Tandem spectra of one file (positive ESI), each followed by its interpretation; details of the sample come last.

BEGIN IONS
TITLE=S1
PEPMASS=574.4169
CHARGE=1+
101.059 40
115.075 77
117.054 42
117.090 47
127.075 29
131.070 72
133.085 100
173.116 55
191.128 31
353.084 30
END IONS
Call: Ion C27H60NO11+, likely [M+NH4]+ of C27H56O11; structure open. Likely class: Organooxygen compounds. A better scan would help confirm this. Estimated probability 0.78. tR 6.4 min.
Structure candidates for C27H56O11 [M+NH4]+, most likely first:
  CCCCCCCOCCOCCOCCOCCOCCOCCOCCOCCOCCOCCO, p=13%
  CCCCCCOCCOCCOCCOCCOCCOCCOCCOCCOCCOCCOC, p=3%
  something else, p=84%
Fragment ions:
  173.116: C9H17O3+
  133.085: C6H13O3+
  131.070: C6H11O3+
  127.075: C7H11O2+
  117.090: C6H13O2+
  117.054: C5H9O3+
  115.075: C6H11O2+
  101.059: C5H9O2+

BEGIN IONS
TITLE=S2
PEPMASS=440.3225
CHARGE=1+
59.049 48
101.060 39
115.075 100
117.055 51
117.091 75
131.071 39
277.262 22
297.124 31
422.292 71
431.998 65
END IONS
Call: Ion C21H46NO8+, likely [M+NH4]+ of C21H42O8; structure open. Likely class: Organooxygen compounds. A better scan would help confirm this. Estimated probability 0.92. tR 6.7 min.
Structure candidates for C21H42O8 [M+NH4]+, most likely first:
  CC(O)COC(C)COC(C)COC(C)COC(C)COC(C)COCC1CO1 (in silico), p=11%
  something else, p=89%
Fragment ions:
  131.071: C6H11O3+
  117.091: C6H13O2+
  117.055: C5H9O3+
  115.075: C6H11O2+
  101.060: C5H9O2+
  59.049: C3H7O+

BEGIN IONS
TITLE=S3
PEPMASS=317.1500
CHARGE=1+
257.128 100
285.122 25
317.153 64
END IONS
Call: Ion C17H21N2O4+, likely [M+H]+ of C17H20N2O4; structure open. Estimated probability 0.88. tR 6.2 min.
Fragment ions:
  285.122: C16H17N2O3+ (loss of CH4O)
  257.128: C15H17N2O2+ (loss of C2H4O2)

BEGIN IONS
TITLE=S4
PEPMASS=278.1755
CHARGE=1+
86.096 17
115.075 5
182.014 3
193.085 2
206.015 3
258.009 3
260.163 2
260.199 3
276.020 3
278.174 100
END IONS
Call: Best ion formula, uncertain: C16H24NO3+. Estimated probability 0.73. tR 6.1 min.
Fragment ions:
  278.174: C16H24NO3+ precursor
  260.163: C16H22NO2+ (loss of H2O)
  193.085: C11H13O3+ (loss of C5H11N)
  115.075: C6H11O2+ (loss of C10H13NO)
  86.096: C5H12N+ (loss of C11H12O3)

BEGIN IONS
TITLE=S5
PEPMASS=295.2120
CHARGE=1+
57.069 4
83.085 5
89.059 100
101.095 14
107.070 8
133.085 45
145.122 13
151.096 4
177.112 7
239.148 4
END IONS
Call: Tentatively 2-[2-[2-[2-(2-butoxyethoxy)ethoxy]ethoxy]ethoxy]ethanol, CCCCOCCOCCOCCOCCOCCO (C14H30O6, [M+H]+). Likely class: Organooxygen compounds. Estimated probability 0.70. tR 5.3 min.
Structure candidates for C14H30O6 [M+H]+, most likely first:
  2-[2-[2-[2-(2-butoxyethoxy)ethoxy]ethoxy]ethoxy]ethanol, CCCCOCCOCCOCCOCCOCCO, p=70%
  something else, p=30%
Fragment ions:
  239.148: C10H23O6+ (loss of C4H8)
  177.112: C8H17O4+ (loss of C6H14O2)
  145.122: C8H17O2+ (loss of C6H14O4)
  133.085: C6H13O3+ (loss of C8H18O3)
  107.070: C4H11O3+ (loss of C10H20O3)
  101.095: C6H13O+ (loss of C8H18O5)
  89.059: C4H9O2+
  83.085: C6H11+

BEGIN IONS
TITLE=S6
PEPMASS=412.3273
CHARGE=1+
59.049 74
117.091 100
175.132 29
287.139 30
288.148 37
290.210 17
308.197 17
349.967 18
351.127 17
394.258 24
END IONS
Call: Composition C20H46NO7+; not identified further. A better scan would help confirm this. tR 5.7 min.

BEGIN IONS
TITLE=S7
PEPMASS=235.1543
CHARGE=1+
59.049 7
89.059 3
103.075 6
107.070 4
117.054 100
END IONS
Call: [M+H]+ of C11H22O5; a weak lead is methyl 2-[2-(2-butoxyethoxy)ethoxy]acetate, CCCCOCCOCCOCC(=O)OC or something close to it. Estimated probability 0.51. tR 6.3 min.
Structure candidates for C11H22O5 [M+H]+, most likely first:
  methyl 2-[2-(2-butoxyethoxy)ethoxy]acetate, CCCCOCCOCCOCC(=O)OC, p=38%
  something else, p=62%
Fragment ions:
  117.054: C5H9O3+ (loss of C6H14O2)
  103.075: C5H11O2+ (loss of C6H12O3)
  59.049: C3H7O+ (loss of C8H16O4)

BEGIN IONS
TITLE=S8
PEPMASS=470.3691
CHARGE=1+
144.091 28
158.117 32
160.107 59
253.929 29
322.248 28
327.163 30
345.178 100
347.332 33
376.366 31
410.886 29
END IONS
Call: Composition C23H52NO8+; not identified further. A better scan would help confirm this. tR 6.4 min.

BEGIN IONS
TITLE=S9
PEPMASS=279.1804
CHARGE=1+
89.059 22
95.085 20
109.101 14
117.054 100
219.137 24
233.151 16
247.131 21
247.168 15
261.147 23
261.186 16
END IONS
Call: Ion C13H27O6+, likely [M+H]+ of C13H26O6; structure open. A better scan would help confirm this. Estimated probability 0.92. tR 6.4 min.
Structure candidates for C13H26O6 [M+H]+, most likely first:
  methyl 2-[2-[2-(2-butoxyethoxy)ethoxy]ethoxy]acetate, CCCCOCCOCCOCCOCC(=O)OC, p=47%
  CCCCOCCOCCOCCOC(=O)COC (in silico), p=3%
  something else, p=50%
Fragment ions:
  117.054: C5H9O3+ (loss of C8H18O3)
  109.101: C8H13+ (loss of C5H14O6)
  95.085: C7H11+ (loss of C6H16O6)
  89.059: C4H9O2+ (loss of C9H18O4)

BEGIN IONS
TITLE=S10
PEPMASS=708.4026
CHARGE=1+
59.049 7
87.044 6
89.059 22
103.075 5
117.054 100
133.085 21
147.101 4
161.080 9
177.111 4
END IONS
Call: [M+NH4]+ of C30H58O17; a weak lead is COC(=O)COCCOCCOCCOCCOCCOCCOCCOCCOCCOCCOCCOCCOCC(=O)OC or something close to it. Likely class: Carboxylic acids and derivatives. Estimated probability 0.52. tR 5.6 min.
Structure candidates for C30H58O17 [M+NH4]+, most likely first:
  COC(=O)COCCOCCOCCOCCOCCOCCOCCOCCOCCOCCOCCOCCOCC(=O)OC, p=41%
  O=C(O)CCOCCOCCOCCOCCOCCOCCOCCOCCOCCOCCOCCOCCOCCC(=O)O, p=30%
  something else, p=29%
Fragment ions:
  177.111: C8H17O4+
  161.080: C7H13O4+
  147.101: C7H15O3+
  133.085: C6H13O3+
  117.054: C5H9O3+
  103.075: C5H11O2+
  89.059: C4H9O2+
  87.044: C4H7O2+
  59.049: C3H7O+

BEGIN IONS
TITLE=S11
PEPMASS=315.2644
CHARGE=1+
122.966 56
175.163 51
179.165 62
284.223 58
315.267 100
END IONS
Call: Best ion formula, uncertain: C17H35N2O3+. A better scan would help confirm this. tR 6.3 min.

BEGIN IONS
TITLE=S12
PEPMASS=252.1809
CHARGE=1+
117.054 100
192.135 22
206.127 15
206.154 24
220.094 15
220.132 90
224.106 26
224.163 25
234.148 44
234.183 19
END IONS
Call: Ion C11H26NO5+, likely [M+NH4]+ of C11H22O5; structure open. tR 6.3 min.

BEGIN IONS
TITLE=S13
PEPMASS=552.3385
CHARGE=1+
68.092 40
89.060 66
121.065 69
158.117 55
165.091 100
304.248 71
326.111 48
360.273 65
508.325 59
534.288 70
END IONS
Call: Best ion formula, uncertain: C26H50NO11+. tR 6.3 min.

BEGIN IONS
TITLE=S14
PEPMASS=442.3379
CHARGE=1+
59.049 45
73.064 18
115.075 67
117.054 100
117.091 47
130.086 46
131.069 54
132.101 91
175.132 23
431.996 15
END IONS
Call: Best ion formula, uncertain: C21H48NO8+. Estimated probability 0.81. tR 6.4 min.
Fragment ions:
  175.132: C9H19O3+
  131.069: C6H11O3+
  117.091: C6H13O2+
  117.054: C5H9O3+
  115.075: C6H11O2+
  73.064: C4H9O+
  59.049: C3H7O+

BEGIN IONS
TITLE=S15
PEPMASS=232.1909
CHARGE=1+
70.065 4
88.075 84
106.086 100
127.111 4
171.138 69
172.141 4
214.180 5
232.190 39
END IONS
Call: Likely N,N-bis(2-hydroxyethyl)octanamide, CCCCCCCC(=O)N(CCO)CCO (C12H25NO3, [M+H]+). Likely class: Fatty Acyls. Estimated probability 0.78. tR 5.7 min.
Structure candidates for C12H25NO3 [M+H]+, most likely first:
  N,N-bis(2-hydroxyethyl)octanamide, CCCCCCCC(=O)N(CCO)CCO, p=78%
  something else, p=22%
Fragment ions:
  232.190: C12H26NO3+ precursor
  214.180: C12H24NO2+ (loss of H2O)
  171.138: C10H19O2+ (loss of C2H7NO)
  106.086: C4H12NO2+ from *N(CCO)CCO
  88.075: C4H10NO+ (loss of C8H16O2)

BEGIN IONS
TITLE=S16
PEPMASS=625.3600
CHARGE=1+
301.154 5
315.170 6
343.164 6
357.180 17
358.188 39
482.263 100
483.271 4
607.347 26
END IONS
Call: Ion C34H49N4O7+, likely [M+H]+ of C34H48N4O7; structure open. Likely class: Tetrapyrroles and derivatives. Estimated probability 0.87. tR 6.2 min.
Fragment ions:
  607.347: C34H47N4O6+ (loss of H2O)
  482.263: C27H36N3O5+ (loss of C7H13NO2)
  358.188: C20H26N2O4+•
  357.180: C20H25N2O4+
  343.164: C19H23N2O4+
  315.170: C18H23N2O3+
  301.154: C17H21N2O3+

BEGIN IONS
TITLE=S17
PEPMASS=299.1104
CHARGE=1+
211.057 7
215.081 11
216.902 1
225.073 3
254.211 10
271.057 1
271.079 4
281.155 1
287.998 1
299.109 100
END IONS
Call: Best ion formula, uncertain: C12H20NaO7+. A better scan would help confirm this. tR 6.0 min.

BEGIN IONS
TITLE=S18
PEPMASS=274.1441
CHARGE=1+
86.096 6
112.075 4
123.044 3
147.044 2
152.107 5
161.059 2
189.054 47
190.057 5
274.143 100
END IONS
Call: Tentatively O=C(C=CC=Cc1ccc(O)c(O)c1)N1CCCCC1 (C16H19NO3, [M+H]+). Likely class: Piperidines. Estimated probability 0.66. tR 6.0 min.
Structure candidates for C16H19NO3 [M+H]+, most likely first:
  O=C(C=CC=Cc1ccc(O)c(O)c1)N1CCCCC1, p=66%
  something else, p=34%
Fragment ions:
  274.143: C16H20NO3+ precursor
  189.054: C11H9O3+ (loss of C5H11N)
  161.059: C10H9O2+ (loss of C6H11NO)
  152.107: C9H14NO+ (loss of C7H6O2)
  123.044: C7H7O2+ (loss of C9H13NO)
  112.075: C6H10NO+ (loss of C10H10O2)
  86.096: C5H12N+ (loss of C11H8O3)

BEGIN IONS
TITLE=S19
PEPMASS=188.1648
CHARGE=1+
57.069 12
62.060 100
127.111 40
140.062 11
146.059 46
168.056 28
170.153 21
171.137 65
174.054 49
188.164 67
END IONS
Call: Tentatively NAE 8:0, CCCCCCCC(=O)NCCO (C10H21NO2, [M+H]+). Likely class: Organonitrogen compounds. Estimated probability 0.53. tR 5.7 min.
Structure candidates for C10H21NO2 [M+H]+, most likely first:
  NAE 8:0, CCCCCCCC(=O)NCCO, p=53%
  2-aminoethyl octanoate, CCCCCCCC(=O)OCCN (in silico), p=3%
  something else, p=44%
Fragment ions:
  188.164: C10H22NO2+ precursor
  171.137: C10H19O2+ (loss of NH3)
  170.153: C10H20NO+ (loss of H2O)
  127.111: C8H15O+ (loss of C2H7NO)
  62.060: C2H8NO+ (loss of C8H14O)
  57.069: C4H9+ (loss of C6H13NO2)

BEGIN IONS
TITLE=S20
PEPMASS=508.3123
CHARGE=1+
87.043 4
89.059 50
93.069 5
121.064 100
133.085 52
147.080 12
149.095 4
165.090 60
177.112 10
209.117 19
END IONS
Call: Likely OCCOCCOCCOCCOCCOCCOCCOCCOCCOc1ccccc1 (C24H42O10, [M+NH4]+). Likely class: Phenol ethers. Estimated probability 0.76. tR 6.2 min.
Structure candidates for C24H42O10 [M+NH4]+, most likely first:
  OCCOCCOCCOCCOCCOCCOCCOCCOCCOc1ccccc1, p=76%
  something else, p=24%
Fragment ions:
  209.117: C12H17O3+ from *CCOCCOCCOc1ccccc1
  177.112: C8H17O4+ from *CCOCCOCCOCCO
  165.090: C10H13O2+ from *CCOCCOc1ccccc1
  149.095: C10H13O+
  147.080: C10H11O+
  133.085: C6H13O3+ from *CCOCCOCCO
  121.064: C8H9O+ from *CCOc1ccccc1
  93.069: C7H9+
  89.059: C4H9O2+ from *CCOCCO
  87.043: C4H7O2+

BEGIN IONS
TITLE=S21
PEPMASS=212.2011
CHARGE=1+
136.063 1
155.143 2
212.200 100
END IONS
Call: Best ion formula, uncertain: C13H26NO+. Possibly formed in the source. Estimated probability 0.75. tR 6.3 min.
Fragment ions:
  212.200: C13H26NO+ precursor
  155.143: C10H19O+ (loss of C3H7N)

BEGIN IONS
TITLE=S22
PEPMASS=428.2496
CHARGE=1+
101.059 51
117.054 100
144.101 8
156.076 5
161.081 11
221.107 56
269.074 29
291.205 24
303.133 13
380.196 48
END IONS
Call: Low-mass fragments fit 161.081 C7H13O4+, 156.076 C6H10N3O2+, 117.054 C5H9O3+, 101.059 C5H9O2+. No confident formula. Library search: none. tR 5.4 min.

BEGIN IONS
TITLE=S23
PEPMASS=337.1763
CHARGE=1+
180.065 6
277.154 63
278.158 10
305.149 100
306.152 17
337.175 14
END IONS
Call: Best ion formula, uncertain: C17H25N2O5+. Estimated probability 0.77. tR 6.4 min.
Fragment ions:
  337.175: C17H25N2O5+ precursor
  305.149: C16H21N2O4+ (loss of CH4O)
  277.154: C15H21N2O3+ (loss of C2H4O2)
  180.065: C9H10NO3+ (loss of C8H15NO2)

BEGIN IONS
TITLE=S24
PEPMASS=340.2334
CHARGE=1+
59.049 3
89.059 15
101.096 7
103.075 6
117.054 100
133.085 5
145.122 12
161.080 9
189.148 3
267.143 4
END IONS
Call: Likely CCCCOCCOCCOCCOCCOCC(=O)OC (C15H30O7, [M+NH4]+). Likely class: Carboxylic acids and derivatives. Estimated probability 0.73. tR 6.5 min.
Structure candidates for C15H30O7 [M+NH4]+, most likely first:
  CCCCOCCOCCOCCOCCOCC(=O)OC, p=73%
  something else, p=27%
Fragment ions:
  267.143: C11H23O7+ from *OCCOCCOCCOCCOCC(=O)OC
  161.080: C7H13O4+ from *CCOCCOCC(=O)OC
  145.122: C8H17O2+ from *CCOCCOCCCC
  133.085: C6H13O3+
  117.054: C5H9O3+ from *CCOCC(=O)OC
  103.075: C5H11O2+
  101.096: C6H13O+ from *CCOCCCC
  89.059: C4H9O2+

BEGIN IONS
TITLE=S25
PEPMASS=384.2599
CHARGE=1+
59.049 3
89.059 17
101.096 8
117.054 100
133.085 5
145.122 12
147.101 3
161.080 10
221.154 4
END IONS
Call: Likely CCCCOCCOCCOCCOCCOCCOCC(=O)OC (C17H34O8, [M+NH4]+). Estimated probability 0.74. tR 6.6 min.
Structure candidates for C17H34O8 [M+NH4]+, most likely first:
  CCCCOCCOCCOCCOCCOCCOCC(=O)OC, p=74%
  something else, p=26%
Fragment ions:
  161.080: C7H13O4+ from *CCOCCOCC(=O)OC
  145.122: C8H17O2+ from *CCOCCOCCCC
  133.085: C6H13O3+
  117.054: C5H9O3+ from *CCOCC(=O)OC
  101.096: C6H13O+ from *CCOCCCC
  89.059: C4H9O2+

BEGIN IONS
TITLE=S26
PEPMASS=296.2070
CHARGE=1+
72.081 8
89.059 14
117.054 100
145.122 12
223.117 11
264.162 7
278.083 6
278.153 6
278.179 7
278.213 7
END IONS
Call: Tentatively methyl 2-[2-[2-(2-butoxyethoxy)ethoxy]ethoxy]acetate, CCCCOCCOCCOCCOCC(=O)OC (C13H26O6, [M+NH4]+). Estimated probability 0.60. tR 6.4 min.
Structure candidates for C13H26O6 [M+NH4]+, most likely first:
  methyl 2-[2-[2-(2-butoxyethoxy)ethoxy]ethoxy]acetate, CCCCOCCOCCOCCOCC(=O)OC, p=60%
  something else, p=40%
Fragment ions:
  223.117: C9H19O6+ (loss of C4H11N)
  145.122: C8H17O2+ (loss of C5H13NO4)
  117.054: C5H9O3+ (loss of C8H21NO3)
  89.059: C4H9O2+

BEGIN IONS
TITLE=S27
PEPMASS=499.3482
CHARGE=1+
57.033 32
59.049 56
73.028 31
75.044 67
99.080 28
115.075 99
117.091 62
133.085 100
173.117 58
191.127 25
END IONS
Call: Candidate ion formulas, none certain: C23H46F3N4O4+ (score 0.56, explains 96%). The first would be C23H45F3N4O4 as [M+H]+. If C23H46F3N4O4+: main product ions: 191.127 C9H19O4+, 173.117 C9H17O3+, 117.091 C6H13O2+, 115.075 C6H11O2+, 99.080 C6H11O+, 75.044 C3H7O2+, 73.028 C3H5O2+, 59.049 C3H7O+, 57.033 C3H5O+. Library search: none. tR 5.9 min.

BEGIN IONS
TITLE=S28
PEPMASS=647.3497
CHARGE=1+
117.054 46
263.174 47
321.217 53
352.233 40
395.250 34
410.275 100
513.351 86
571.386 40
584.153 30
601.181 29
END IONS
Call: Best ion formula, uncertain: C28H55O16+. A better scan would help confirm this. tR 5.5 min.

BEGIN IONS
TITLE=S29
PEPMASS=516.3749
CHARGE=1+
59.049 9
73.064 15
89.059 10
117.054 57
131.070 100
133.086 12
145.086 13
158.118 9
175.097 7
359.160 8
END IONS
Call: Ion C24H54NO10+, likely [M+NH4]+ of C24H50O10; structure open. Likely class: Organooxygen compounds. Estimated probability 0.83. tR 5.9 min.
Fragment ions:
  145.086: C7H13O3+
  133.086: C6H13O3+
  131.070: C6H11O3+
  117.054: C5H9O3+
  89.059: C4H9O2+
  73.064: C4H9O+
  59.049: C3H7O+

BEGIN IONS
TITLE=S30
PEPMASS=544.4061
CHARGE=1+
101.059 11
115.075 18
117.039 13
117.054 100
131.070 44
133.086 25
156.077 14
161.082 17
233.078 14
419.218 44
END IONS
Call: Ion C26H58NO10+, likely [M+NH4]+ of C26H54O10; structure open. A better scan would help confirm this. Estimated probability 0.80. tR 5.9 min.
Fragment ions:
  133.086: C6H13O3+
  131.070: C6H11O3+
  117.054: C5H9O3+
  115.075: C6H11O2+
  101.059: C5H9O2+

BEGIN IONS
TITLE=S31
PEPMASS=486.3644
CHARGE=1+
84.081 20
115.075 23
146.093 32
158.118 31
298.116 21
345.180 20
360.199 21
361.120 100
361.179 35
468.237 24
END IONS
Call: Low-mass fragments fit 115.075 C6H11O2+, 84.081 C5H10N+. No confident formula. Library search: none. tR 5.4 min.

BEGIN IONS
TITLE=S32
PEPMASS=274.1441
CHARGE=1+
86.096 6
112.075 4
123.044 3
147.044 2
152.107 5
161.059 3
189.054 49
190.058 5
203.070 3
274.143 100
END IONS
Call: Tentatively O=C(C=CC=Cc1ccc(O)c(O)c1)N1CCCCC1 (C16H19NO3, [M+H]+). Estimated probability 0.65. tR 6.6 min.
Structure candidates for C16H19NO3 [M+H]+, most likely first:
  O=C(C=CC=Cc1ccc(O)c(O)c1)N1CCCCC1, p=65%
  something else, p=35%
Fragment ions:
  274.143: C16H20NO3+ precursor
  203.070: C12H11O3+ (loss of C4H9N)
  189.054: C11H9O3+ (loss of C5H11N)
  161.059: C10H9O2+ (loss of C6H11NO)
  152.107: C9H14NO+ (loss of C7H6O2)
  123.044: C7H7O2+ (loss of C9H13NO)
  112.075: C6H10NO+ (loss of C10H10O2)
  86.096: C5H12N+ (loss of C11H8O3)

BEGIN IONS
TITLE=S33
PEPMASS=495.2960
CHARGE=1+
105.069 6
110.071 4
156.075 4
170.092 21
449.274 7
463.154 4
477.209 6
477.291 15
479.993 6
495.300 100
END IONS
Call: Low-mass fragments fit 170.092 C7H12N3O2+, 110.071 C5H8N3+, 105.069 C8H9+. No confident formula. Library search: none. tR 6.6 min.

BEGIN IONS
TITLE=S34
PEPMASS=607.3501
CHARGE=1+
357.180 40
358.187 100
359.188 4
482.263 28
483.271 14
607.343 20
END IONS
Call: Best ion formula, uncertain: C34H47N4O6+. Estimated probability 0.69. tR 6.6 min.
Structure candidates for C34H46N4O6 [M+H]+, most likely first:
  CCC1=C(C)C(Cc2[nH]c(C=C3N=C(CC4NC(=O)C(C)C4CC)C(C)=C3CCC(=O)O)c(CCC(=O)OC)c2C)NC1=O (in silico), p=14%
  CCC1=C(C)C(Cc2[nH]c(C=C3N=C(CC4NC(=O)C(C)C4CC)C(C)=C3CCC(=O)OC)c(CCC(=O)O)c2C)NC1=O (in silico), p=3%
  something else, p=83%
Fragment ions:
  607.343: C34H47N4O6+ precursor
  482.263: C27H36N3O5+ (loss of C7H11NO)
  358.187: C20H26N2O4+•
  357.180: C20H25N2O4+

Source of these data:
Source given for the study: environmental samples
Instrument: LTQ Orbitrap Elite
Sample metadata: material: seawater or river water; extract: PPL solid-phase extraction; setting: river water (Tijuana River); site: Tijuana River; method: LC-MS/MS positive mode, LTQ Orbitrap Elite; latitude and longitude as deposited: 32.55 N, 117.08 W
Title: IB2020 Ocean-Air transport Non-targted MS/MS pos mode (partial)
